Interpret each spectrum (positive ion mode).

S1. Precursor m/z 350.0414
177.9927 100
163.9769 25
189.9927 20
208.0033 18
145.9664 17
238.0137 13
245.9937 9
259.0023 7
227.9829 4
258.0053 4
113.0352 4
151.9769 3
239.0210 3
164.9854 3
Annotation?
Probably not a sample metabolite as such: iron adduct ion, FeC10H18N2O8+. Confidence 0.81. Retention time: 102 s.

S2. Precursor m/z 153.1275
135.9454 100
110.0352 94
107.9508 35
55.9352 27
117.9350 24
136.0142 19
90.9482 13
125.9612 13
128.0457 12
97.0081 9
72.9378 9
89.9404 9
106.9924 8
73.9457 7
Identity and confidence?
Ion formula probably C10H17O+. This spectrum alone may not be enough to confirm it. Retention time: 277 s.

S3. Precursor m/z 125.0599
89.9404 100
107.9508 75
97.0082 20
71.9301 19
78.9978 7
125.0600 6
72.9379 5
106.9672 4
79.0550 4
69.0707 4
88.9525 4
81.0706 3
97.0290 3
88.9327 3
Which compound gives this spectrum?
Ion formula C7H9O2+; adduct and structure open. Another ion of the same compound would help confirm this. Much of the strong signal is not assigned to this ion. Retention time: 275 s.

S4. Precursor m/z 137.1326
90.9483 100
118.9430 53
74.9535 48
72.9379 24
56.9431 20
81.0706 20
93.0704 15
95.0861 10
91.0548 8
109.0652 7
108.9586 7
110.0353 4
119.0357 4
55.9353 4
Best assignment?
Ion formula probably C10H17+. This spectrum alone may not be enough to confirm it. Retention time: 386 s.

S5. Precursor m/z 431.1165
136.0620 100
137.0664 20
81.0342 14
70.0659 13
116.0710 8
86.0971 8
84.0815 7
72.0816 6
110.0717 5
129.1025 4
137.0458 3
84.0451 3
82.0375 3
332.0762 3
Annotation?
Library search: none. Formula: undetermined. By mass alone: 116.0710 C5H10NO2+, 86.0971 C5H12N+, 84.0815 C5H10N+, 81.0342 C5H5O+, 72.0816 C4H10N+, 70.0659 C4H8N+. Retention time: 422 s.

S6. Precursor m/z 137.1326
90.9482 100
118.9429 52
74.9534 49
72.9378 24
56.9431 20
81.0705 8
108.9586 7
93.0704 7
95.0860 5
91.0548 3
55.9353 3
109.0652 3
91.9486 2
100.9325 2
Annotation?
Ion formula probably C10H17+. This spectrum alone may not be enough to confirm it. Much of the strong signal is not assigned to this ion. Retention time: 280 s.

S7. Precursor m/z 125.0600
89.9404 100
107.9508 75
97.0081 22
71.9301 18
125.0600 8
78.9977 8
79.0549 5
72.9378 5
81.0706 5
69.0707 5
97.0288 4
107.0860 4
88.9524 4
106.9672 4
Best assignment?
Ion formula C7H9O2+; adduct and structure open. Another ion of the same compound would help confirm this. Much of the strong signal is not assigned to this ion. Retention time: 320 s.

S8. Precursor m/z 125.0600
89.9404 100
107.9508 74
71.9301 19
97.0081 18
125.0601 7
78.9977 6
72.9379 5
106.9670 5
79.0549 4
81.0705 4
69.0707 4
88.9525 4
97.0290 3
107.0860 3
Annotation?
Ion formula C7H9O2+; adduct and structure open. Another ion of the same compound would help confirm this. Much of the strong signal is not assigned to this ion. Retention time: 240 s.

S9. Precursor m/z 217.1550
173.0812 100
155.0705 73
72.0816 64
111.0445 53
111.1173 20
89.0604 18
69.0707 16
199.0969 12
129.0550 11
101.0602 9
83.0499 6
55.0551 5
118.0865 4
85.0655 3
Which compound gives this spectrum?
C10H21N2O3+; most likely C10H20N2O3 as [M+H]+. No structure assigned. Retention time: 224 s.

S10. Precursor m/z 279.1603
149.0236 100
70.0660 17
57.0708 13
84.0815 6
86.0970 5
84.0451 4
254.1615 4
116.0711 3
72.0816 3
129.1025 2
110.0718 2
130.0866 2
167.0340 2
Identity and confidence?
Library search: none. Formula: undetermined. By mass alone: 84.0815 C5H10N+, 70.0660 C4H8N+, 57.0708 C4H9+. Often a marker: 70.0660 (proline immonium); isomers are possible. Retention time: 401 s.

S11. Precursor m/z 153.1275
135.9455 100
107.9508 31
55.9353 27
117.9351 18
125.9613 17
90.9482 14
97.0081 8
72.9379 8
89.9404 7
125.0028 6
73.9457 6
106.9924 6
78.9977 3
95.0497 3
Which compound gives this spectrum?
Ion formula probably C10H17O+. This spectrum alone may not be enough to confirm it. Much of the strong signal is not assigned to this ion. Retention time: 200 s.

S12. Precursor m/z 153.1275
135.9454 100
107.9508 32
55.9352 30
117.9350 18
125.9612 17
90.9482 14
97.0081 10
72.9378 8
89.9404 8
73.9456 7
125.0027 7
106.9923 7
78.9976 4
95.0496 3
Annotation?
Ion formula probably C10H17O+. This spectrum alone may not be enough to confirm it. Much of the strong signal is not assigned to this ion. Retention time: 243 s.

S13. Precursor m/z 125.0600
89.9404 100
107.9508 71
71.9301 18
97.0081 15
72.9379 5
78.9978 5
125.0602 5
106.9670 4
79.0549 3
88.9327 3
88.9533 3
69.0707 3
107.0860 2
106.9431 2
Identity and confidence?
Ion formula C7H9O2+; adduct and structure open. Another ion of the same compound would help confirm this. Much of the strong signal is not assigned to this ion. Retention time: 155 s.

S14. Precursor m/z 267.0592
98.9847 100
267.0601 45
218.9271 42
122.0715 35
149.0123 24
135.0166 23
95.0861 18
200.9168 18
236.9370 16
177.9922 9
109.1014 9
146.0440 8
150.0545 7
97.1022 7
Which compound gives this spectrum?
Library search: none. Formula: undetermined. Losses from the precursor: C5H8O4 to 135.0166. Retention time: 305 s.

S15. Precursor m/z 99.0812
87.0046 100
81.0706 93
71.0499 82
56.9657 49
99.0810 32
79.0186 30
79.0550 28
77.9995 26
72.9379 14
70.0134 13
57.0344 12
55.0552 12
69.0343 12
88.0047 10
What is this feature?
Ion formula C6H11O+; adduct and structure open. Retention time: 404 s.

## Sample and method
Source given for the study: C57BL/6
Instrument: Q-Exactive
Study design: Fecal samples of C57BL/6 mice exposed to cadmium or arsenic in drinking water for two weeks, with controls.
Sample: method: nanoLC Q-Exactive positive DDA
Project: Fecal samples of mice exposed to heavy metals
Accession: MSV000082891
